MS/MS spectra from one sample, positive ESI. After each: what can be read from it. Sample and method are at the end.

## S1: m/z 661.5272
strong (>30%): 502.4987 [C34H64NO+] 520.5101 [C34H66NO2+] 661.5252 [precursor]
medium (5-30%): 264.2684 [C18H34N+] 643.5166 [C36H72N2O5P+]
weak (<5%): 280.2639 600.4719 [C34H67NO5P+]
-> Probably PE-Cer 34:1;O2, C36H73N2O6P, as [M+H]+. (p = 0.73). Elutes at 6.0 min.

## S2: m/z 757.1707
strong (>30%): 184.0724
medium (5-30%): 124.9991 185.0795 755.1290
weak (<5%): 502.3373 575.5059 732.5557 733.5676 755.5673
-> Candidate ion formulas, none certain: C37H34NaO16+ (60% of fragment height). Elutes at 6.3 min.

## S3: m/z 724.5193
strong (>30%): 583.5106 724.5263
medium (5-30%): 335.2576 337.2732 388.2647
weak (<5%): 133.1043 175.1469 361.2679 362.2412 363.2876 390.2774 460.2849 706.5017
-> Best ion formula, uncertain: C41H73NO7P+. The selected precursor is its M+2 isotope peak. (p = 0.82). Elutes at 6.5 min.

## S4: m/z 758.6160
strong (>30%): 184.0726
medium (5-30%): 124.9998 [C2H6O4P+] 184.8563 184.9607 496.3396 756.1535
weak (<5%): 86.0973 [C5H12N+] 166.0627 185.0653 185.1673 478.3297 502.3288 575.5035
-> Likely formula C42H81N2O6P ([M+NH4]+, ion C42H85N3O6P+). (p = 0.81). Elutes at 6.5 min.

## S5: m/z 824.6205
strong (>30%): 766.5746 [C44H81NO7P+] 824.6134 [precursor]
medium (5-30%): 184.0727 [C5H15NO4P+]
weak (<5%): 185.0793 765.4695
-> Best ion formula, uncertain: C47H87NO8P+. Elutes at 6.7 min.

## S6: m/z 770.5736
strong (>30%): 184.0730 [C5H15NO4P+] 629.5523 [C41H73O4+]
weak (<5%): 768.1500
-> Best ion formula, uncertain: C43H81NO8P+. Likely class: Glycerophospholipids. (p = 0.74). Elutes at 7.3 min.

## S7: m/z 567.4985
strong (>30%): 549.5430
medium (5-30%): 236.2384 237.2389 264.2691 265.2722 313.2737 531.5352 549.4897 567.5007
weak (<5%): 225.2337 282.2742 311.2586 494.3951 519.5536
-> The ion is C35H67O5+. Some main peaks are unassigned, so the spectrum may be mixed. Elutes at 7.5 min.

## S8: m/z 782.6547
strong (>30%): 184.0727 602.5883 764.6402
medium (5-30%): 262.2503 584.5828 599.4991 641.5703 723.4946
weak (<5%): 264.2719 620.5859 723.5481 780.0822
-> Precursor loses H2O to 764.6402, C6H12O6 to 602.5883. Elutes at 7.5 min.

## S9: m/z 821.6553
strong (>30%): 821.6508 [precursor]
medium (5-30%): 638.5868 762.5794 [C43H82NNaO6P+]
weak (<5%): 763.6058 [C43H85N2NaO5P+]
-> Probably SM 41:2;O2, C46H91N2O6P, as [M+Na]+. (p = 0.88). Elutes at 7.7 min.

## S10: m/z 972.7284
strong (>30%): 630.6163 [C42H80NO2+] 954.7257 [C54H100NO12+] 972.7346 [precursor]
medium (5-30%): 264.2696 [C18H34N+] 612.6095 [C42H78NO+] 648.6207
weak (<5%): 282.2774 648.6527 787.5782 792.6738 [C48H90NO7+] 810.6519 822.6177 822.6461 969.6334
-> A weak lead: Hex2Cer 42:2;O2, C54H101NO13, [M+H]+. (p = 0.58). Elutes at 7.7 min.

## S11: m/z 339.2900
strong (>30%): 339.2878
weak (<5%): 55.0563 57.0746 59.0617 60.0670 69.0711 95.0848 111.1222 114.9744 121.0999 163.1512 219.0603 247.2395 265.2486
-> Likely formula C21H38O3 ([M+H]+, ion C21H39O3+). Elutes at 7.8 min.

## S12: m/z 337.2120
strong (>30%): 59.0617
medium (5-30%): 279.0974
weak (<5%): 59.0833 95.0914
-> Best ion formula, uncertain: C18H29N2O4+. Elutes at 7.8 min.

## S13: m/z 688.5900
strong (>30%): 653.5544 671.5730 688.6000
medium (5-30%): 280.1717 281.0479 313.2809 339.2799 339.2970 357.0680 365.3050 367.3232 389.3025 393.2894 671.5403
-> Best ion formula, uncertain: C43H78NO5+. Elutes at 8.1 min.

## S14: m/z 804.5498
strong (>30%): 184.0725 804.5532 [precursor]
medium (5-30%): 185.0755 186.0772 413.2693 [C26H37O4+] 414.2697 621.4857 745.4790 [C41H71NaO8P+]
weak (<5%): 786.6666
-> Best ion formula, uncertain: C44H80NNaO8P+. Likely class: Glycerophospholipids. (p = 0.73). Elutes at 8.1 min.

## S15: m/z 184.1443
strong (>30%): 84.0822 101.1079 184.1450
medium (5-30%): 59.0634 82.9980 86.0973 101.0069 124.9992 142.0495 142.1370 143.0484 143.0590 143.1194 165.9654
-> Best ion formula, uncertain: C9H18N3O+. The call may need more than this one scan. Elutes at 8.4 min.

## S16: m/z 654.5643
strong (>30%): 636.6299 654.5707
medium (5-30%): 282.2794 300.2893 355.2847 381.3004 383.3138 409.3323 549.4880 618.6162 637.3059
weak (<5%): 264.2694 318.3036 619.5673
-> Best ion formula, uncertain: C39H76NO6+. Elutes at 8.5 min.

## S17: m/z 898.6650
strong (>30%): 898.6658 [precursor]
medium (5-30%): 838.6831 839.5939 [C49H85NaO7P+]
weak (<5%): 655.6218 715.5934 779.6113 811.6039 [C50H84O6P+] 837.6709 837.6995 840.6933
-> Likely formula C52H94NO7P ([M+Na]+, ion C52H94NNaO7P+). Likely class: Glycerophospholipids. (p = 0.83). Elutes at 8.5 min.

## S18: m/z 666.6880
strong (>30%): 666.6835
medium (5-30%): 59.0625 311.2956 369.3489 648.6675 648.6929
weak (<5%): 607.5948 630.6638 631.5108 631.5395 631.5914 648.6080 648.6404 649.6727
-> Reads as inorganic or metal-containing ion. (p = 0.65). Elutes at 9.0 min.

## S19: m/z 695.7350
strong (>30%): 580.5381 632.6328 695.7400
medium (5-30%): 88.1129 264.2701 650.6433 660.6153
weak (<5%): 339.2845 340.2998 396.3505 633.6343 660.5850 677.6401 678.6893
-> Reads as inorganic or metal-containing ion. (p = 0.80). Elutes at 9.0 min.

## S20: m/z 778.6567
strong (>30%): 575.5027 [C37H67O4+] 743.6205 [C47H83O6+] 778.6572 [precursor]
medium (5-30%): 221.0478 473.3300 549.4885 [C35H65O4+] 577.5078 725.6121 [C47H81O5+] 761.6296 [C47H85O7+]
weak (<5%): 88.1126 491.3376 505.3887 [C31H53O5+] 547.4677 713.5529
-> Best ion formula, uncertain: C47H88NO7+. Elutes at 9.0 min.

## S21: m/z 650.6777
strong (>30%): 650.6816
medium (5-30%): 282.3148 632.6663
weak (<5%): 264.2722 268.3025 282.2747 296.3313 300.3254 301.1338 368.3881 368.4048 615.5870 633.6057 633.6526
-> Precursor loses NH3 to 633.6526, H2O to 632.6663. Elutes at 9.5 min.

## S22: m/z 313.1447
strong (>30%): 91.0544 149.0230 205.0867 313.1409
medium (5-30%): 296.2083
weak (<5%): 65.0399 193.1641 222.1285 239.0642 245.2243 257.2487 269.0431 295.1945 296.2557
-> Candidate ion formulas, none certain: C19H21O4+ (50% of fragment height). If right, neutral C19H20O4, [M+H]+. Under C19H21O4+: fragment formulas: 205.0867 C12H13O3+, 149.0230 C8H5O3+, 91.0544 C7H7+. Elutes at 9.7 min.

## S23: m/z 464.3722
strong (>30%): 74.0971 [C4H12N+] 464.3722 [precursor]
medium (5-30%): 447.1244
weak (<5%): 88.1110 147.0638 343.0181 403.9085 431.0935
-> Best ion formula, uncertain: C28H50NO4+. Likely class: Steroids and steroid derivatives. (p = 0.76). Elutes at 9.7 min.

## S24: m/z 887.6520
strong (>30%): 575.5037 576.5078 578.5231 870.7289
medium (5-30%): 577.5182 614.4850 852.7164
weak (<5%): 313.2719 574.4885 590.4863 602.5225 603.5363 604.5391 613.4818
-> The ion is C55H92KO6+. Another ion of the same compound would help confirm this. Elutes at 9.8 min.

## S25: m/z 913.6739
strong (>30%): 601.5190 [C39H69O4+] 602.5225 [C41H71K+•] 896.7433
medium (5-30%): 600.5069 604.5364 614.4821
weak (<5%): 88.1124 339.2912 599.5029 603.5357 613.4829 615.4992 616.4989 878.7385
-> Best ion formula, uncertain: C57H94KO6+. Elutes at 9.8 min.

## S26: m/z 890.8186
strong (>30%): 577.5183 [C37H69O4+] 579.5360 [C37H71O4+]
medium (5-30%): 88.1134 264.2668 575.5002 [C37H67O4+] 586.5881 603.5330 [C39H71O4+] 605.5468 617.5141 873.7536
weak (<5%): 549.4951 589.4772 591.4954 872.8223
-> Best ion formula, uncertain: C56H108NO6+. The call may need more than this one scan. (p = 0.69). Elutes at 10.2 min.

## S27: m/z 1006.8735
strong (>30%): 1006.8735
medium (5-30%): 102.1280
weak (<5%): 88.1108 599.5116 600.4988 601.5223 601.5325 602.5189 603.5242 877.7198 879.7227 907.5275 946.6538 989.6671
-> Fragments with one fitting formula: 102.1280 C6H16N+. Elutes at 10.3 min.

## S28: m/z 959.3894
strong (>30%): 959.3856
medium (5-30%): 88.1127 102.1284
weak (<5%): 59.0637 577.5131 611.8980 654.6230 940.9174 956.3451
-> Fragments with one fitting formula: 102.1284 C6H16N+, 88.1127 C5H14N+. Elutes at 10.5 min.

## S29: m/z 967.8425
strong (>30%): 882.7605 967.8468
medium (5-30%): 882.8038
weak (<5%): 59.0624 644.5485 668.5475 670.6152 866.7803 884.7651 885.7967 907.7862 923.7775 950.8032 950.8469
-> Best ion formula, uncertain: C61H111N2O6+. Another ion of the same compound would help confirm this. Elutes at 10.6 min.

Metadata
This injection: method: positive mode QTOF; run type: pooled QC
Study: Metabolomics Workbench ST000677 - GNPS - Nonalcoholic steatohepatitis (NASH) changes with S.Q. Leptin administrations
